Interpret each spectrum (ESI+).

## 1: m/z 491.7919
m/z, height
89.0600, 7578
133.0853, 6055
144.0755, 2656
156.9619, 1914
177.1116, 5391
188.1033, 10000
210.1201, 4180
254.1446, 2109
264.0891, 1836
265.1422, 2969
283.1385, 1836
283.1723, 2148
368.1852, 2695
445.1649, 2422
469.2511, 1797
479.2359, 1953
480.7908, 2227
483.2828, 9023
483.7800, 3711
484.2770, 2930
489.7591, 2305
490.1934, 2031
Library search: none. No formula scored well. Small ions: 144.0755 C5H10N3O2+, 133.0853 C6H13O3+, 89.0600 C4H9O2+. Observed at 3.3 min.

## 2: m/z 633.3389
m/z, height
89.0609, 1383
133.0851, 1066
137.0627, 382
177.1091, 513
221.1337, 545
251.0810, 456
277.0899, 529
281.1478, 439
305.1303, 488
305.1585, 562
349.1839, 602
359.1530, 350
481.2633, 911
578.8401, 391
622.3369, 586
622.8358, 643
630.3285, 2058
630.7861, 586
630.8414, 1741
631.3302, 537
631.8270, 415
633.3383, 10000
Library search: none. No formula scored well. Observed at 3.2 min.

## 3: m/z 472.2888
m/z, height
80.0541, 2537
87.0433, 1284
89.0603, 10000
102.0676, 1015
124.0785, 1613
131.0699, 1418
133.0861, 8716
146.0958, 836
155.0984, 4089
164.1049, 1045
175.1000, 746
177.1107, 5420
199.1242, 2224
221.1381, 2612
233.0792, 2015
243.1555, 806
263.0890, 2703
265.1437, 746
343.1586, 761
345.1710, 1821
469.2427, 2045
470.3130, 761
The ion is C24H42NO8+. A better scan would help confirm this. Observed at 3.3 min.

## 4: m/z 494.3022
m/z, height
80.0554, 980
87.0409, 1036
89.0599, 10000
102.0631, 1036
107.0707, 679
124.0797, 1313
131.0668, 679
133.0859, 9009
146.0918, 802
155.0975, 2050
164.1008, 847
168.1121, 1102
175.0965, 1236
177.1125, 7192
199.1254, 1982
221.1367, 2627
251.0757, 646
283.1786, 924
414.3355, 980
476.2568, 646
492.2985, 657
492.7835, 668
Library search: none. No formula scored well. Small ions: 168.1121 C8H14N3O+, 146.0918 C5H12N3O2+, 133.0859 C6H13O3+, 89.0599 C4H9O2+. Observed at 3.3 min.

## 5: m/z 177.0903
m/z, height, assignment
102.0570, 504, 
107.0489, 2810, C7H7O+
133.0292, 450, 
133.0639, 4883, C9H9O+
134.0417, 468, 
134.0704, 342, 
135.0345, 450, 
145.0615, 378, 
149.0588, 414, C9H9O2+
149.0959, 1171, C10H13O+
156.0499, 540, 
159.1055, 540, 
161.0933, 468, 
165.0440, 450, 
169.0728, 432, 
177.0896, 10000, precursor
Likely formula C11H12O2 ([M+H]+, ion C11H13O2+). Observed at 3.3 min.

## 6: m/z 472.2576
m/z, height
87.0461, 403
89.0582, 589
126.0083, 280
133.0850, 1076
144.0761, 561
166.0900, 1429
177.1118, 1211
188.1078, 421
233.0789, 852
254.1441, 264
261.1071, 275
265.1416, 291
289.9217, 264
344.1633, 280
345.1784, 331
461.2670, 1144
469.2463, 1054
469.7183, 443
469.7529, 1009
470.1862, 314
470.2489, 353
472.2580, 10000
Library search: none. No formula scored well. Small ions: 144.0761 C5H10N3O2+. Observed at 3.2 min.

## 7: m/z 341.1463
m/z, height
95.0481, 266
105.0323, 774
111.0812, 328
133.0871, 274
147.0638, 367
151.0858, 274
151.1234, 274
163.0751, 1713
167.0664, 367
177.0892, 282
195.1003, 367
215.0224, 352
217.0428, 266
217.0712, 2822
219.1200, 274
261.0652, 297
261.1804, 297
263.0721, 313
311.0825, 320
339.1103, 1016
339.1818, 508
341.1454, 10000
Best ion formula, uncertain: C17H22N2NaO4+. This ion alone may not settle the call. Observed at 3.3 min.

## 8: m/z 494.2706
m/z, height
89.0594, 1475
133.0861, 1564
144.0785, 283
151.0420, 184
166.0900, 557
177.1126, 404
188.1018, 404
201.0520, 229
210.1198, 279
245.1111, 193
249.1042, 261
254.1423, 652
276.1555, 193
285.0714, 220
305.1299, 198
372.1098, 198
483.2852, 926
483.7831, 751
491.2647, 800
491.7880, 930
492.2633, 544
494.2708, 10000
Best ion formula, uncertain: C24H41NNaO8+. This ion alone may not settle the call. Observed at 3.3 min.

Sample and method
Sample origin: Homo sapiens
Instrument: maXis
Sample: material: feces
Title: Danone fermentation study
Accession: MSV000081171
